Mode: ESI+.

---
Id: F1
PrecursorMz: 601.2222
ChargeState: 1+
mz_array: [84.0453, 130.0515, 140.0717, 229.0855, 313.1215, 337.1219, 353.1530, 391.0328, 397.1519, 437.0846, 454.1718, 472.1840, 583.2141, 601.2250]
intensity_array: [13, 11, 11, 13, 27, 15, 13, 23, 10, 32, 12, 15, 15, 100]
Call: Losses from the precursor: H2O to 583.2141. Fragments with one fitting formula: 84.0453 C4H6NO+. It comes off at 2.9 min.

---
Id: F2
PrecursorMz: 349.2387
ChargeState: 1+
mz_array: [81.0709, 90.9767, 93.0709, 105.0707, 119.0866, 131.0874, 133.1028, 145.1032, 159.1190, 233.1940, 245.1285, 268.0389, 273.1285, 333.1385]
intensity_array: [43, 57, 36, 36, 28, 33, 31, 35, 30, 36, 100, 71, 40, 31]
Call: Composition C21H33O4+; not identified further. This scan alone may not settle the call. It comes off at 3.7 min.

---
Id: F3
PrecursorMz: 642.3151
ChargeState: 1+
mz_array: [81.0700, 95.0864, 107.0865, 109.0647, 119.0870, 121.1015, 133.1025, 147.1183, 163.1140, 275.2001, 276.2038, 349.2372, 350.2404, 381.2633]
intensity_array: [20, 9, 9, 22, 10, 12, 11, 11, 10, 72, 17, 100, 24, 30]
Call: Fragments with one fitting formula: 95.0864 C7H11+, 81.0700 C6H9+. It comes off at 4.0 min.

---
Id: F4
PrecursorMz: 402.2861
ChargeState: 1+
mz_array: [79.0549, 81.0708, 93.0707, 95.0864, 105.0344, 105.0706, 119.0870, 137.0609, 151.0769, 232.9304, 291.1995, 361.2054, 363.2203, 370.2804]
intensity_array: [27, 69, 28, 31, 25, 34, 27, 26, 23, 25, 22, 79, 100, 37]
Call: Fragments with one fitting formula: 105.0706 C8H9+, 95.0864 C7H11+, 93.0707 C7H9+, 81.0708 C6H9+, 79.0549 C6H7+. It comes off at 4.6 min.

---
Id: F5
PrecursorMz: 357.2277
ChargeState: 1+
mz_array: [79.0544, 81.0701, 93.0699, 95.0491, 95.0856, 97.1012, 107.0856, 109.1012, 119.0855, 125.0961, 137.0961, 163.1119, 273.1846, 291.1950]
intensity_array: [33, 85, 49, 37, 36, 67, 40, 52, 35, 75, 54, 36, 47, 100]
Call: C19H33O6+; most likely C19H32O6 as [M+H]+. No structure assigned. It comes off at 4.7 min.
Peak formulas, by exact mass: 79.0544: C6H7+; 81.0701: C6H9+; 93.0699: C7H9+; 95.0491: C6H7O+; 95.0856: C7H11+; 97.1012: C7H13+; 107.0856: C8H11+; 109.1012: C8H13+; 119.0855: C9H11+; 125.0961: C8H13O+; 137.0961: C9H13O+; 163.1119: C11H15O+; 273.1846: C18H25O2+ (loss of CH8O4); 291.1950: C18H27O3+ (loss of CH6O3)

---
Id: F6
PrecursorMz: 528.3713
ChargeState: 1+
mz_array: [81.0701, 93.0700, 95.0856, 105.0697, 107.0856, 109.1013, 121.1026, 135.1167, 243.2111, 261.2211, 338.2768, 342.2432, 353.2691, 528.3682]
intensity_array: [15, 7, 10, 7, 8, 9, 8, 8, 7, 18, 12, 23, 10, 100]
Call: Fragments with one fitting formula: 135.1167 C10H15+, 109.1013 C8H13+, 107.0856 C8H11+, 105.0697 C8H9+, 95.0856 C7H11+, 93.0700 C7H9+, 81.0701 C6H9+. It comes off at 5.0 min.

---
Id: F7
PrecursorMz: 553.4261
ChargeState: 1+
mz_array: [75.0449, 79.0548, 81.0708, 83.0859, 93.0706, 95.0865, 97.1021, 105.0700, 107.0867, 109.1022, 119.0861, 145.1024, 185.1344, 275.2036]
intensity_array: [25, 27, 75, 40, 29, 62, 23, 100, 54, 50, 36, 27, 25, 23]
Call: Ion formula probably C36H57O4+. It comes off at 5.1 min.
Peak formulas, by exact mass: 75.0449: C3H7O2+; 79.0548: C6H7+; 81.0708: C6H9+; 83.0859: C6H11+; 93.0706: C7H9+; 95.0865: C7H11+; 97.1021: C7H13+; 105.0700: C8H9+; 109.1022: C8H13+; 119.0861: C9H11+

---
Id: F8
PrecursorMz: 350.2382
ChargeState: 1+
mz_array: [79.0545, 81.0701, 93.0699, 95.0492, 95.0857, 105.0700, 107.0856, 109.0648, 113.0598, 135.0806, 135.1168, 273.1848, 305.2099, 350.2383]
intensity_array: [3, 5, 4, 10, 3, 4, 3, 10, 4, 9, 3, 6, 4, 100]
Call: Fragments with one fitting formula: 135.1168 C10H15+, 107.0856 C8H11+, 105.0700 C8H9+, 95.0857 C7H11+, 93.0699 C7H9+, 81.0701 C6H9+, 79.0545 C6H7+. It comes off at 5.3 min.

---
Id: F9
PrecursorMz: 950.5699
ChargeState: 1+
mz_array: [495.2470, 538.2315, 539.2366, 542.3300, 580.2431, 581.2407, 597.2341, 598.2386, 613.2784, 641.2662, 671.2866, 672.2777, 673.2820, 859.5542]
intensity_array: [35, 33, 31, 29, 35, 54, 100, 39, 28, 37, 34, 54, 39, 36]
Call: No annotation. It comes off at 6.2 min.

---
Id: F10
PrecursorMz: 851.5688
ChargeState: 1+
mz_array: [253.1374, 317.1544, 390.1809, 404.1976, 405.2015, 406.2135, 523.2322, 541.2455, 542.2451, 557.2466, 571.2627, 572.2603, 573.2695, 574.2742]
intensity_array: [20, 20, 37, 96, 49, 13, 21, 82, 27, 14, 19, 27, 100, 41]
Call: No confident match or formula. It comes off at 6.3 min.

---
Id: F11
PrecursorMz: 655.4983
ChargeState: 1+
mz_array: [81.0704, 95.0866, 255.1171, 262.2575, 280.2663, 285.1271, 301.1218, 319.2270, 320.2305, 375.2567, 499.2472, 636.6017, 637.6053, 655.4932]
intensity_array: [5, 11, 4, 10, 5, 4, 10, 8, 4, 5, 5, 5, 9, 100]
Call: Fragments with one fitting formula: 81.0704 C6H9+. It comes off at 6.4 min.

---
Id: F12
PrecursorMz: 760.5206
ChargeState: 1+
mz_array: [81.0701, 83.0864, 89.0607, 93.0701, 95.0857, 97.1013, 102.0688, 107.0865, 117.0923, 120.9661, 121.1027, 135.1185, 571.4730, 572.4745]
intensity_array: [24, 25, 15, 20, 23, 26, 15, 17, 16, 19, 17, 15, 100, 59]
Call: Ion formula probably C40H74NO12+. It comes off at 7.0 min.
Peak formulas, by exact mass: 81.0701: C6H9+; 83.0864: C6H11+; 93.0701: C7H9+; 95.0857: C7H11+; 97.1013: C7H13+; 107.0865: C8H11+; 571.4730: C37H63O4+

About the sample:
Source: Zea mays
MS platform: Q-Exactive
Preparation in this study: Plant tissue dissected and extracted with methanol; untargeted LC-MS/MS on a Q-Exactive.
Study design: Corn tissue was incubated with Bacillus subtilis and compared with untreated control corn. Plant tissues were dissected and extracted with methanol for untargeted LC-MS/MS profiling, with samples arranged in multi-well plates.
Material: corn plant tissue
Treatment: untreated control
Extract: methanol
Study: Corn-Bacillus Interaction V
Keywords: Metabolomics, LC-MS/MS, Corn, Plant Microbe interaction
